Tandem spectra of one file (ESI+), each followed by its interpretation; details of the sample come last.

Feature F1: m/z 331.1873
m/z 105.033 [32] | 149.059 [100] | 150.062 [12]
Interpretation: Tentatively 2-(2-heptoxyethoxy)ethyl benzoate, CCCCCCCOCCOCCOC(=O)c1ccccc1 (C18H28O4, [M+Na]+). Eluted at 390 s.
Structure candidates for C18H28O4 [M+Na]+, most likely first: 2-(2-heptoxyethoxy)ethyl benzoate, CCCCCCCOCCOCCOC(=O)c1ccccc1 58%; other 42%
Annotated peaks: 149.059 C9H9O2+; 105.033 C7H5O+

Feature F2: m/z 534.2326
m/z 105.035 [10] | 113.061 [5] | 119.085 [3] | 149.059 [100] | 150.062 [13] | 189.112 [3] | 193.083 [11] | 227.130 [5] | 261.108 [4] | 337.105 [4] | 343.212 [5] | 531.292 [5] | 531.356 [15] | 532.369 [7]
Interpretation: Likely formula C27H32O10 ([M+NH4]+, ion C27H36NO10+). Class: Benzene and substituted derivatives. This scan alone may not settle the call. Eluted at 391 s.
Structure candidates for C27H32O10 [M+NH4]+, most likely first: O=C(CCCC(=O)OCCOCCOC(=O)c1ccccc1)OCCOCCOC(=O)c1ccccc1 (in silico) 13%; CC(CC(=O)OCCOCCOC(=O)c1ccccc1)C(=O)OCCOCCOC(=O)c1ccccc1 (in silico) 3%; other 84%
Annotated peaks: 343.212 C18H31O6+; 149.059 C9H9O2+

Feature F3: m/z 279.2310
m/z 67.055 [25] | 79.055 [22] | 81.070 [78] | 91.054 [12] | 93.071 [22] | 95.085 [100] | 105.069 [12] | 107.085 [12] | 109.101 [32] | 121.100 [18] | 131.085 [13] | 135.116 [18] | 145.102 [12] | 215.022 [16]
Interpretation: Likely the lipid FA 18:3 (C18H30O2, [M+H]+). Eluted at 396 s.
Annotated peaks: 145.102 C11H13+; 135.116 C10H15+; 131.085 C10H11+; 121.100 C9H13+; 109.101 C8H13+; 107.085 C8H11+; 105.069 C8H9+; 95.085 C7H11+; 93.071 C7H9+; 91.054 C7H7+; 81.070 C6H9+; 67.055 C5H7+

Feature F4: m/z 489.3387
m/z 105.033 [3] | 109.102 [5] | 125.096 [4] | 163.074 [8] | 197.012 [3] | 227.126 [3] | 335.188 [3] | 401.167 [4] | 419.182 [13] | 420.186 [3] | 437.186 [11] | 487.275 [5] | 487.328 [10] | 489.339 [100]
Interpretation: By mass alone: 125.096 C8H13O+. Eluted at 399 s.

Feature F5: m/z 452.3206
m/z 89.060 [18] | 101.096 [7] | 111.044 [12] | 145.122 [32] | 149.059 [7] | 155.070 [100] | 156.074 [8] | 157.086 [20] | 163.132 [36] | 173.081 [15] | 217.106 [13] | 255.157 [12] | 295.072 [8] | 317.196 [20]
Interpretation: Tentatively Bis[2-(2-butoxyethoxy)ethyl] hexandioate, CCCCOCCOCCOC(=O)CCCCC(=O)OCCOCCOCCCC (C22H42O8, [M+NH4]+). Eluted at 400 s.
Structure candidates for C22H42O8 [M+NH4]+, most likely first: Bis[2-(2-butoxyethoxy)ethyl] hexandioate, CCCCOCCOCCOC(=O)CCCCC(=O)OCCOCCOCCCC 67%; bis[2-[2-(2-methylpropoxy)ethoxy]ethyl] hexanedioate, CC(C)COCCOCCOC(=O)CCCCC(=O)OCCOCCOCC(C)C 5%; other 28%
Annotated peaks: 217.106 C10H17O5+; 173.081 C8H13O4+; 163.132 C8H19O3+; 157.086 C8H13O3+; 155.070 C8H11O3+; 149.059 C9H9O2+; 145.122 C8H17O2+; 111.044 C6H7O2+; 101.096 C6H13O+; 89.060 C4H9O2+

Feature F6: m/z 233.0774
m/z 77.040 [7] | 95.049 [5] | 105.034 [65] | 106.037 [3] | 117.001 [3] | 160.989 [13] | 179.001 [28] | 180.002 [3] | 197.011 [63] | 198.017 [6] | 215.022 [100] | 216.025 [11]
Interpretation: Ion formula C11H14NaO4+; adduct and structure open. Another ion of the same compound would help confirm this. Some main peaks are unassigned, so the spectrum may be mixed. Eluted at 403 s.

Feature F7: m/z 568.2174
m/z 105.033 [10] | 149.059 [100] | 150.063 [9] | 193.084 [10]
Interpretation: Likely formula C30H30O10 ([M+NH4]+, ion C30H34NO10+). Class: Benzene and substituted derivatives. This scan alone may not settle the call. Eluted at 403 s.
Structure candidates for C30H30O10 [M+NH4]+, most likely first: O=C(OCCOCCOC(=O)c1ccccc1C(=O)OCCOCCOC(=O)c1ccccc1)c1ccccc1 (in silico) 12%; O=C(OCCOCCOC(=O)c1ccc(C(=O)OCCOCCOC(=O)c2ccccc2)cc1)c1ccccc1 (in silico) 5%; other 83%
Annotated peaks: 193.084 C11H13O3+; 149.059 C9H9O2+; 105.033 C7H5O+

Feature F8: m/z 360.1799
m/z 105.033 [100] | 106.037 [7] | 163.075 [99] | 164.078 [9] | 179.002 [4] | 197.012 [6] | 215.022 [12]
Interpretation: Tentatively Di(propylene glycol) dibenzoate, CC(COCC(C)OC(=O)c1ccccc1)OC(=O)c1ccccc1 (C20H22O5, [M+NH4]+). Class: Benzene and substituted derivatives. Eluted at 406 s.
Structure candidates for C20H22O5 [M+NH4]+, most likely first: Di(propylene glycol) dibenzoate, CC(COCC(C)OC(=O)c1ccccc1)OC(=O)c1ccccc1 62%; 2-(2-benzoyloxypropoxy)propyl benzoate, CC(COC(=O)c1ccccc1)OCC(C)OC(=O)c1ccccc1 14%; 2-(1-benzoyloxypropan-2-yloxy)propyl benzoate, CC(COC(=O)c1ccccc1)OC(C)COC(=O)c1ccccc1 6%; 3-(3-benzoyloxypropoxy)propyl benzoate, O=C(OCCCOCCCOC(=O)c1ccccc1)c1ccccc1 4%; other 14%
Annotated peaks: 163.075 C10H11O2+; 105.033 C7H5O+

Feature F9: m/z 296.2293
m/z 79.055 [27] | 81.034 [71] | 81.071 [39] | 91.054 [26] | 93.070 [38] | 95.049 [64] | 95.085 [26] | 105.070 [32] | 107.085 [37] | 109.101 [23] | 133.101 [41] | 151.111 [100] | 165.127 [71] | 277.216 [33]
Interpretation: Tentatively the lipid FA 18:3;O (C18H30O3, [M+H]+). What was isolated is the M+1 isotope of that ion. Eluted at 410 s.

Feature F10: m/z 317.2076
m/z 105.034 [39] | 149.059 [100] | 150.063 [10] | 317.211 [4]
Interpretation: Tentatively the lipid FA 18:3;O (C18H30O3, [M+Na]+). Another ion of the same compound would help confirm this. Eluted at 413 s.
Annotated peaks: 317.211 precursor; 149.059 C9H9O2+; 105.034 C7H5O+

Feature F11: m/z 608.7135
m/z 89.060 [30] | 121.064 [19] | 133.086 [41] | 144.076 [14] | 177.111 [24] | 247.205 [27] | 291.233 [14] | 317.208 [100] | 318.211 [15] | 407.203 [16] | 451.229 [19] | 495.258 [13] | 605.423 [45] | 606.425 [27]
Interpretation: By mass alone: 144.076 C5H10N3O2+, 133.086 C6H13O3+, 121.064 C8H9O+, 89.060 C4H9O2+. Possible markers: 133.086 (polyethylene glycol unit), 89.060 (polyethylene glycol unit). Eluted at 413 s.

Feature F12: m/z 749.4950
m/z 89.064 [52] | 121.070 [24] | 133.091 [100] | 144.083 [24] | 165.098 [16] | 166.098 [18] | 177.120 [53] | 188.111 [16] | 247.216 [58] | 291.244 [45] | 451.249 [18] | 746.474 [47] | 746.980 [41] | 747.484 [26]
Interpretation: Unassigned. Eluted at 416 s.

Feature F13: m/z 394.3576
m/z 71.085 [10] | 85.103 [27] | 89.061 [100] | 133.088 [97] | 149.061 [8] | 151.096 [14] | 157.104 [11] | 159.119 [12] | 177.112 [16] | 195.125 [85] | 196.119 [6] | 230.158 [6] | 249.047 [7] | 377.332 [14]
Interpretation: Mass differences fit NH3 to 377.332. By mass alone: 151.096 C6H15O4+, 71.085 C5H11+. Eluted at 452 s.

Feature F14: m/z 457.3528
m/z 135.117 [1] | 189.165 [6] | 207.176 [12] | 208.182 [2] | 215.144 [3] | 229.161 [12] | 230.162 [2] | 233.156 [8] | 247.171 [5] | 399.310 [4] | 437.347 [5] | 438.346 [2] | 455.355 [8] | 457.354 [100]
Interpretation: Mass differences fit HF to 437.347. By mass alone: 135.117 C10H15+. Eluted at 457 s.

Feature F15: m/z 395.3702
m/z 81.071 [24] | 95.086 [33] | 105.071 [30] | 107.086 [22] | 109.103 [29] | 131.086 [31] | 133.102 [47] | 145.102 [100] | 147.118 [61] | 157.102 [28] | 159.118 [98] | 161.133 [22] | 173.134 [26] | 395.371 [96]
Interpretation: By mass alone: 161.133 C12H17+, 133.102 C10H13+, 107.086 C8H11+. Eluted at 468 s.

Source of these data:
Organism: Homo sapiens
Instrument: maXis
Preparation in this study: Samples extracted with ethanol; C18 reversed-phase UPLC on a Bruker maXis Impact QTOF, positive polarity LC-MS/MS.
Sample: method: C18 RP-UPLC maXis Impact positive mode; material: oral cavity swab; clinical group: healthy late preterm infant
